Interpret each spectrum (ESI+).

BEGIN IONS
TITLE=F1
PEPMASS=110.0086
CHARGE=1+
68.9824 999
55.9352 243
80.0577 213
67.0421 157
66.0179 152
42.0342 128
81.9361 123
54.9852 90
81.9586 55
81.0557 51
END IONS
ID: Reads as inorganic or metal-containing ion. Confidence 0.80.

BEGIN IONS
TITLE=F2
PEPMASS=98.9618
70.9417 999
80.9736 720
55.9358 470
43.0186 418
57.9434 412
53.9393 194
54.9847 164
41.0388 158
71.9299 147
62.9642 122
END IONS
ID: Reads as inorganic or metal-containing ion. Confidence 0.80.

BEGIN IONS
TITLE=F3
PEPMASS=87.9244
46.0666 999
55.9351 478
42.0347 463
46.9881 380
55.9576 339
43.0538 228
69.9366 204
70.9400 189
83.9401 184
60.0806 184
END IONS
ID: No formula scored well. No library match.

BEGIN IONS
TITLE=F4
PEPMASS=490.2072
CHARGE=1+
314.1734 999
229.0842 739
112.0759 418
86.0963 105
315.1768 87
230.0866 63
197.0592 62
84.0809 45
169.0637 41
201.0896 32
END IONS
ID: Mass differences fit C6H8O6 to 314.1734. Fragment formulas: 314.1734 C19H24NO3+, 229.0842 C14H13O3+, 112.0759 C6H10NO+. Ion C25H32NO9+, likely [M+H]+ of C25H31NO9; structure open. Likely class: Organooxygen compounds. Confidence 0.88.
Candidates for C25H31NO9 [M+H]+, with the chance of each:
  COc1cc(C=CC=CC=CC(=O)N2CCCCC2)ccc1OC1OC(C(=O)O)C(O)C(O)C1O (in silico): 15%
  other: 85%

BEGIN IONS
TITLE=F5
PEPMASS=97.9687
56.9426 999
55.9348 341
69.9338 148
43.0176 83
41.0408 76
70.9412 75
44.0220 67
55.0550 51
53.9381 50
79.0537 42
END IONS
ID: Reads as inorganic or metal-containing ion. Confidence 0.80.

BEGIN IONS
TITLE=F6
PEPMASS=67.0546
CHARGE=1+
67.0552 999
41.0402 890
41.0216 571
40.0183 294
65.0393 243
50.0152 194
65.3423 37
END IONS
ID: Tentative composition C5H7+. This scan alone may not settle the call.

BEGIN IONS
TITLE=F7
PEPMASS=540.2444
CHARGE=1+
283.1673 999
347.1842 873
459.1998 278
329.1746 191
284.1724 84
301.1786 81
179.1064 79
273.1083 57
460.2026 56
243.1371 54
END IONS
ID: Assigned ions: 459.1998 C25H31O8+, 347.1842 C20H27O5+, 283.1673 C19H23O2+. Tentative composition C26H38NO11+. Confidence 0.70.

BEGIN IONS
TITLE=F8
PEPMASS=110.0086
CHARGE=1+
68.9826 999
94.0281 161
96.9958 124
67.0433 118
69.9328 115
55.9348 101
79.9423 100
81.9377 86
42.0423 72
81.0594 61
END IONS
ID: Reads as inorganic or metal-containing ion. Confidence 0.80.

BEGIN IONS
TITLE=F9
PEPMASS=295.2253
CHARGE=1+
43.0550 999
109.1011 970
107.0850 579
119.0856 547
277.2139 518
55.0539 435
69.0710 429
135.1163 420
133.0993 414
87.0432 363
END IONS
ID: Mass differences fit H2O to 277.2139. Fragments with one fitting formula: 135.1163 C10H15+, 119.0856 C9H11+, 109.1011 C8H13+, 107.0850 C8H11+, 87.0432 C4H7O2+, 55.0539 C4H7+, 43.0550 C3H7+. No formula scored well. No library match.

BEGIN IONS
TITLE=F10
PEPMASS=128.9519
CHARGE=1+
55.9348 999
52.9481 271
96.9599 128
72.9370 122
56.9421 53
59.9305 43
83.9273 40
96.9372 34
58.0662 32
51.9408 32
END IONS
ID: Reads as inorganic or metal-containing ion. Confidence 0.80.

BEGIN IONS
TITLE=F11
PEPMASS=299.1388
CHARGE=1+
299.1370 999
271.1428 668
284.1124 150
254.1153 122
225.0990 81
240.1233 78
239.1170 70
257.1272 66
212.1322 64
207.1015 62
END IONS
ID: Mass differences fit CO to 271.1428, CH3NO to 254.1153, C2H4O2 to 239.1170. Main product ions: 271.1428 C16H19N2O2+, 257.1272 C15H17N2O2+, 254.1153 C16H16NO2+, 239.1170 C15H15N2O+, 207.1015 C12H15O3+. Ion C17H19N2O3+, likely [M+H]+ of C17H18N2O3; structure open. Confidence 0.80.

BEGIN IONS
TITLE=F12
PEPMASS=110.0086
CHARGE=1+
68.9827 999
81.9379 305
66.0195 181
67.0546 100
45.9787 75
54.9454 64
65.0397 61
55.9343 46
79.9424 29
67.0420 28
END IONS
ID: Reads as inorganic or metal-containing ion. Confidence 0.80.

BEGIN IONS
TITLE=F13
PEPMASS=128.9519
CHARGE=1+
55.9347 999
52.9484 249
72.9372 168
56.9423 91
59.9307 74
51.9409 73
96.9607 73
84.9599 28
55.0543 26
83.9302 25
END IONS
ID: Reads as inorganic or metal-containing ion. Confidence 0.80.

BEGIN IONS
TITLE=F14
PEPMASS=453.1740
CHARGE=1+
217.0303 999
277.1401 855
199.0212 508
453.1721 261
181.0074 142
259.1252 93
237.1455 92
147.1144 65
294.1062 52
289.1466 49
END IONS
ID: Mass differences fit C6H8O6 to 277.1401. Assigned ions: 277.1401 C14H22NaO4+, 237.1455 C12H22NaO3+, 217.0303 C6H10NaO7+, 199.0212 C6H8NaO6+. Tentative composition C20H30NaO10+. Confidence 0.80.

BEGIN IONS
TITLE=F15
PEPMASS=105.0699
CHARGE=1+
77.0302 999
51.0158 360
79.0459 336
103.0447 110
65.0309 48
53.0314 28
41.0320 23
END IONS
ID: Ion formula C8H9+; adduct and structure open. This scan alone may not settle the call. Some main peaks are unassigned, so the spectrum may be mixed.

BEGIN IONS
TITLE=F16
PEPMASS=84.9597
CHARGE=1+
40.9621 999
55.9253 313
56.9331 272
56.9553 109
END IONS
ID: Reads as inorganic or metal-containing ion. Confidence 0.80.

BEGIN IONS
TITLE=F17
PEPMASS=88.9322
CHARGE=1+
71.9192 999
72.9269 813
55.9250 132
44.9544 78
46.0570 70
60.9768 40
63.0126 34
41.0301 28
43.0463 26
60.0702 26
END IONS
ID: Reads as inorganic or metal-containing ion. Confidence 0.80.

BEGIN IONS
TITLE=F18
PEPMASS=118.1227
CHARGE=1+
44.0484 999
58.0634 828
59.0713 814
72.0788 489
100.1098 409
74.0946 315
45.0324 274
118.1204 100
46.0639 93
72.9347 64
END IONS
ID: Tentative composition C6H16NO+. This spectrum alone may not be enough to confirm it. Some main peaks are unassigned, so the spectrum may be mixed.

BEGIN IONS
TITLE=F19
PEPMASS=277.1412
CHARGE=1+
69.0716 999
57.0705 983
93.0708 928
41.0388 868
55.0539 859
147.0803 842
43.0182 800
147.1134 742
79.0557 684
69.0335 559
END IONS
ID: Fragments with one fitting formula: 93.0708 C7H9+, 57.0705 C4H9+, 55.0539 C4H7+, 43.0182 C2H3O+, 41.0388 C3H5+. No formula scored well. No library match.

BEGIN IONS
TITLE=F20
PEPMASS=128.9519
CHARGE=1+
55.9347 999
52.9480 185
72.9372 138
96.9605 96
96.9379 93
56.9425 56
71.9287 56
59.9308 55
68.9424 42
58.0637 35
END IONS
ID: Reads as inorganic or metal-containing ion. Confidence 0.80.

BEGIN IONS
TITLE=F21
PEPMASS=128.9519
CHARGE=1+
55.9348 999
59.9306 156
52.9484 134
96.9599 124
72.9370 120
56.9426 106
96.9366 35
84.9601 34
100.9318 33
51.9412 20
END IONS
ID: Reads as inorganic or metal-containing ion. Confidence 0.80.

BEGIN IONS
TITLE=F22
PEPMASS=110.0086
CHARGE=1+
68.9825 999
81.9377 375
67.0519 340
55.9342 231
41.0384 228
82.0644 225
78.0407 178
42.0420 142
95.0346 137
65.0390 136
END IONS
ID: Reads as inorganic or metal-containing ion. This scan alone may not settle the call. Confidence 0.78.

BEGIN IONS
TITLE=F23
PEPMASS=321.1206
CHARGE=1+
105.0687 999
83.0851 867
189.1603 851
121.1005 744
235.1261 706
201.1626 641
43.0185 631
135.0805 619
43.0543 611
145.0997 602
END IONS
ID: Fragments with one fitting formula: 121.1005 C9H13+, 83.0851 C6H11+, 43.0543 C3H7+, 43.0185 C2H3O+. No formula scored well. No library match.

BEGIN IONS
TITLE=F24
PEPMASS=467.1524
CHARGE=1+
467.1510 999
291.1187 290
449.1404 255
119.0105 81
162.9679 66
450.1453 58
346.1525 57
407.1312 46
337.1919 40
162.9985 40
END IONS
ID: Mass differences fit H2O to 449.1404, C2H4O2 to 407.1312, C6H8O6 to 291.1187. Main product ions: 449.1404 C20H26NaO10+, 291.1187 C14H20NaO5+. Tentative composition C20H28NaO11+. Confidence 0.86.

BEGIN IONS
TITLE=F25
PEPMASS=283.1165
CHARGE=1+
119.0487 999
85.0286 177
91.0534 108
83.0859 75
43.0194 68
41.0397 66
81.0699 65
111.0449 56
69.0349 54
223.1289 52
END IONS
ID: Tentative composition C14H19O6+. Confidence 0.55.

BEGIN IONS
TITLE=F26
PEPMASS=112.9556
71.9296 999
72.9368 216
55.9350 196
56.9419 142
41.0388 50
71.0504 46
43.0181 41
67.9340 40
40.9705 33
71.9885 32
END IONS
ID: Reads as inorganic or metal-containing ion. Confidence 0.80.

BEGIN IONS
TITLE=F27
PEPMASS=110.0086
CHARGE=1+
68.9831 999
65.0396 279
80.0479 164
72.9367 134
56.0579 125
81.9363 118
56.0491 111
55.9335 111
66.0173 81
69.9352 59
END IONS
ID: No formula scored well. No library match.

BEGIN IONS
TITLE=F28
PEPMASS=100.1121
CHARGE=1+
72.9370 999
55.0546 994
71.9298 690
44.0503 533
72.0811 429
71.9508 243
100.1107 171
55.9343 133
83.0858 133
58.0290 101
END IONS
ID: Mass differences fit NH3 to 83.0858, C2H4 to 72.0811, C2H7N to 55.0546, C4H8 to 44.0503. Fragment formulas: 55.0546 C4H7+, 44.0503 C2H6N+. Ion C6H14N+, likely [M+H]+ of C6H13N; structure open.

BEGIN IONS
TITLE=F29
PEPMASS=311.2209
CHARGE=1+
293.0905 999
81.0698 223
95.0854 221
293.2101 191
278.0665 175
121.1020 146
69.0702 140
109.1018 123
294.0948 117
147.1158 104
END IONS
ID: Mass differences fit H2O to 293.2101. Fragments: 293.2101 C18H29O3+, 95.0854 C7H11+, 81.0698 C6H9+. Tentative composition C18H31O4+. Confidence 0.79.

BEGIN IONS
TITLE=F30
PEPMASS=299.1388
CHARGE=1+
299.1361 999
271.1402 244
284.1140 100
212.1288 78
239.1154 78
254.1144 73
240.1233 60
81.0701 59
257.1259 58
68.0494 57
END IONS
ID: Assigned ions: 257.1259 C15H17N2O2+, 239.1154 C15H15N2O+, 81.0701 C6H9+. Tentative composition C17H19N2O3+. Confidence 0.53.

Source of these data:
Organism: Homo sapiens
Acquired on: 6545 Q-TOF LC/MS
Study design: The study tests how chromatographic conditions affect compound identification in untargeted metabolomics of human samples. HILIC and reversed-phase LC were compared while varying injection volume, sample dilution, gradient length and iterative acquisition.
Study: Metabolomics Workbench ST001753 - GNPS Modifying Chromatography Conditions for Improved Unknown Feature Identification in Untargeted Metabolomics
Tags: GNPS
MassIVE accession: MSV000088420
